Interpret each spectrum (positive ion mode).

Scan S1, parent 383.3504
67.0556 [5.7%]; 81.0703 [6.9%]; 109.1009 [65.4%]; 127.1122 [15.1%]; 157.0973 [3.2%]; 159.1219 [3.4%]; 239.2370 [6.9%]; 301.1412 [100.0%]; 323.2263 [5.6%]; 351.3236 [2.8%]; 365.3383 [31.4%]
Ion formula probably C24H47O3+. Retention time: 217 s.

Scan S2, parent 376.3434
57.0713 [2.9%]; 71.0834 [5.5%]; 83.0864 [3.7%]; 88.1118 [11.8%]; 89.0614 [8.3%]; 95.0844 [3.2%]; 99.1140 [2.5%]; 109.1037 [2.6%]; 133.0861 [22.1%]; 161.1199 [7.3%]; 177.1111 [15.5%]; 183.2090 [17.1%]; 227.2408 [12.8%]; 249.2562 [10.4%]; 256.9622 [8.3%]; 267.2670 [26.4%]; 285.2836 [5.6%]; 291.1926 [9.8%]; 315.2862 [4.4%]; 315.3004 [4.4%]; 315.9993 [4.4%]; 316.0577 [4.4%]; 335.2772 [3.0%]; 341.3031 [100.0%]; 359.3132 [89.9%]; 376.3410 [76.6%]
A weak lead: MG 18:0, C21H42O4, [M+NH4]+. Retention time: 209 s.
Annotated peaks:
m/z 249.2562 C18H33+
m/z 267.2670 C18H35O+
m/z 341.3031 C21H41O3+ (loss of H2O + NH3)
m/z 359.3132 C21H43O4+ (loss of NH3)
m/z 376.3410 C21H46NO4+ precursor

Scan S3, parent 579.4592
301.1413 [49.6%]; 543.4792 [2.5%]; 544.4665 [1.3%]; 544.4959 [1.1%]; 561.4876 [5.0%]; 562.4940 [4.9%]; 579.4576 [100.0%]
Ion formula probably C33H64NaO6+. This ion alone may not settle the call. Retention time: 249 s.

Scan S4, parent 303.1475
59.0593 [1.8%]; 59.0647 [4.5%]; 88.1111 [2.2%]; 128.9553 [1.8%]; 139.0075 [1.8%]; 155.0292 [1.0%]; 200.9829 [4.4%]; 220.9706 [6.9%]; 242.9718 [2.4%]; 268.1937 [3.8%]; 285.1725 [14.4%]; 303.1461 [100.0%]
Fragments with one fitting formula: 88.1111 C5H14N+, 59.0593 C2H7N2+. No formula scored well. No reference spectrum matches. Retention time: 264 s.

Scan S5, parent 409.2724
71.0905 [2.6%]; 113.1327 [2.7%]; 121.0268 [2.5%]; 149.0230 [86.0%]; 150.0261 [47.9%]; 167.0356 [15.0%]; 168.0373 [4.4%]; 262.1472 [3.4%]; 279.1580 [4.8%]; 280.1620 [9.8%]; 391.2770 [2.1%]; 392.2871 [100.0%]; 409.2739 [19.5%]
Ion formula C22H42KO4+; adduct and structure open. This ion alone may not settle the call. Much of the strong signal is not assigned to this ion. Retention time: 251 s.

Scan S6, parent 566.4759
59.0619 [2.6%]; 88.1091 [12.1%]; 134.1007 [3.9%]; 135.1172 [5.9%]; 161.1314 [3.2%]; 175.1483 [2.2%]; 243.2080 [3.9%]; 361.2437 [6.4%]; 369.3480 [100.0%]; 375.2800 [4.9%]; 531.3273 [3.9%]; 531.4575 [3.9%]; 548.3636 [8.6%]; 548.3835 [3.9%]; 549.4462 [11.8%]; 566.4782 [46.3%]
Mass differences fit NH3 to 549.4462. Fragments with one fitting formula: 135.1172 C10H15+. No formula scored well. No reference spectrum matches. Retention time: 251 s.

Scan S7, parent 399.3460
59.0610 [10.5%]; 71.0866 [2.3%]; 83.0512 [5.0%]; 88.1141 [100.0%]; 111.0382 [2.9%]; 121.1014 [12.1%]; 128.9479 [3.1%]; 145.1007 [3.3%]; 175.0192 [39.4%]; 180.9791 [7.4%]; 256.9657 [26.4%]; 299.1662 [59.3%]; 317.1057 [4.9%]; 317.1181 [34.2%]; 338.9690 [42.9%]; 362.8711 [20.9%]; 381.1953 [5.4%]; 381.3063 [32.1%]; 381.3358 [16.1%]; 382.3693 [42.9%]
Mass differences fit H2O to 381.3358. Fragments with one fitting formula: 121.1014 C9H13+, 59.0610 C2H7N2+. No formula scored well. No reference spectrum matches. Retention time: 238 s.

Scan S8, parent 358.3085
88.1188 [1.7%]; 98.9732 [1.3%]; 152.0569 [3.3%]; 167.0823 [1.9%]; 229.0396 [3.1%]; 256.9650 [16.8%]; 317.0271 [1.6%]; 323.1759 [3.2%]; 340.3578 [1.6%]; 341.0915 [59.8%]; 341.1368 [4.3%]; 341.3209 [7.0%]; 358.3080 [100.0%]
Ion formula probably C22H41NNaO+. This ion alone may not settle the call. Retention time: 232 s.

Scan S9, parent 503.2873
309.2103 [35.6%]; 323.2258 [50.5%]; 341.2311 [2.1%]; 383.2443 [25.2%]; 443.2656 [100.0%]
Mass differences fit C2H4O2 to 443.2656, C6H12O6 to 323.2258. No formula scored well. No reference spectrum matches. Retention time: 189 s.

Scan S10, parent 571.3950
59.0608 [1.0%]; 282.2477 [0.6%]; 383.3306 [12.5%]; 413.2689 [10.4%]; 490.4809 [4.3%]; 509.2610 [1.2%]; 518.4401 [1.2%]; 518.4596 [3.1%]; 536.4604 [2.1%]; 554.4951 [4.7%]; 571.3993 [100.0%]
Ion formula probably C33H56NaO6+. This ion alone may not settle the call. Retention time: 251 s.

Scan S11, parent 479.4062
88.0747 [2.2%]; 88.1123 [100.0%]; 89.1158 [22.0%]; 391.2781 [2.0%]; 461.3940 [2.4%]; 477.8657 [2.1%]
Fragments with one fitting formula: 88.1123 C5H14N+. No formula scored well. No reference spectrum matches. Retention time: 202 s.

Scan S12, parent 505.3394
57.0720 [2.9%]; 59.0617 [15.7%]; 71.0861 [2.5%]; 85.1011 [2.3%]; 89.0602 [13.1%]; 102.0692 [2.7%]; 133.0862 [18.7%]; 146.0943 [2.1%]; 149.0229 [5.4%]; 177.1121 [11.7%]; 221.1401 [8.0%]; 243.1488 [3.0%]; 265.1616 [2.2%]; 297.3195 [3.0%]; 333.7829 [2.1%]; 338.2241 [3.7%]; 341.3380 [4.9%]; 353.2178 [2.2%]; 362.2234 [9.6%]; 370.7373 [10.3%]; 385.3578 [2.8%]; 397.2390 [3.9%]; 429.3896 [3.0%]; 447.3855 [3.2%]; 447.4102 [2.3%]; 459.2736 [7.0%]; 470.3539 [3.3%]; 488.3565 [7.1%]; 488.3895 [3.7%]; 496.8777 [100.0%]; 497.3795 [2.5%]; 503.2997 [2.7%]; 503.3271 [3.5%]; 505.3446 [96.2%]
Fragments with one fitting formula: 133.0862 C6H13O3+, 89.0602 C4H9O2+. No formula scored well. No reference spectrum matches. Retention time: 223 s.

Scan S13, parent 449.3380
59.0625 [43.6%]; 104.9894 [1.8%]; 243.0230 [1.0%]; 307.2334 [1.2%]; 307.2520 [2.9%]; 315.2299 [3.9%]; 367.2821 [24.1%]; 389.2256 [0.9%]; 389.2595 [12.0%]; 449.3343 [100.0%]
Ion formula C26H45N2O4+; adduct and structure open. This ion alone may not settle the call. Retention time: 195 s.

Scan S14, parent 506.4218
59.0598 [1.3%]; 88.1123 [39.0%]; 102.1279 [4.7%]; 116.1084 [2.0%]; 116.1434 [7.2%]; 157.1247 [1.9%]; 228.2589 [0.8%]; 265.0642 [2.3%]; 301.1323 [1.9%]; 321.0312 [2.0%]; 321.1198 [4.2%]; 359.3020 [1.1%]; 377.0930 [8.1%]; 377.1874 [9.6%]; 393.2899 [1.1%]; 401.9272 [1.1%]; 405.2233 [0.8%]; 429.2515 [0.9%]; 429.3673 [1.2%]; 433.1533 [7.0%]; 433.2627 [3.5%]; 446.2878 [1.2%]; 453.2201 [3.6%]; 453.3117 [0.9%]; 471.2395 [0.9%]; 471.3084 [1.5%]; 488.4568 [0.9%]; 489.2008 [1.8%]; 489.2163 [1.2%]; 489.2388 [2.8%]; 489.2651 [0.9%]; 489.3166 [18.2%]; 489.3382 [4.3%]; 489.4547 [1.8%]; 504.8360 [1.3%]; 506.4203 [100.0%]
Fragments with one fitting formula: 116.1434 C7H18N+, 102.1279 C6H16N+, 88.1123 C5H14N+. No formula scored well. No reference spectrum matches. Retention time: 262 s.

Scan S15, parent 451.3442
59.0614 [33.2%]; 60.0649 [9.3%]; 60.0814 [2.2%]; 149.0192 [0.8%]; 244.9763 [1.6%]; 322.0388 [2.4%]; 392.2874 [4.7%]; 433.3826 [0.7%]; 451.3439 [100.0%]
Fragments with one fitting formula: 60.0814 C3H10N+, 59.0614 C2H7N2+. No formula scored well. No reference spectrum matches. Retention time: 230 s.

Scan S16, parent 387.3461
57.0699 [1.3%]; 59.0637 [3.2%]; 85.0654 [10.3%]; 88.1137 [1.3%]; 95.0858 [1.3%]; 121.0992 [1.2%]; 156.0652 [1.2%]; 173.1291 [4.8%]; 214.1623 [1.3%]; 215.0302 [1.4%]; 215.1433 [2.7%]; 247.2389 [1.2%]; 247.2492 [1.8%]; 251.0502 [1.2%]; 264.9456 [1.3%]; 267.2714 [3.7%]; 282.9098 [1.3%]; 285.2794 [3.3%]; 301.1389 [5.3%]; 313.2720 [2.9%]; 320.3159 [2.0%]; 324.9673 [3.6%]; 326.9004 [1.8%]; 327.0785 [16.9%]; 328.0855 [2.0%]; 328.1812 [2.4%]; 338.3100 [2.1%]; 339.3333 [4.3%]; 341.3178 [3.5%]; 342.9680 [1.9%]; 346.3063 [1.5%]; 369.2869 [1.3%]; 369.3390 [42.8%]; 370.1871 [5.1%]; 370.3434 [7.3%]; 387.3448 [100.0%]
Likely formula C23H46O4 ([M+H]+, ion C23H47O4+). Retention time: 242 s.

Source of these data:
Organism: Homo sapiens
This injection: material: plasma; clinical group: diabetic; neuropathy: present; method: reversed-phase LC-MS positive mode QTOF
Title: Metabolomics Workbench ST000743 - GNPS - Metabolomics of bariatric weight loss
Tags: Metabolomics Workbench, ST000743, MS analysis
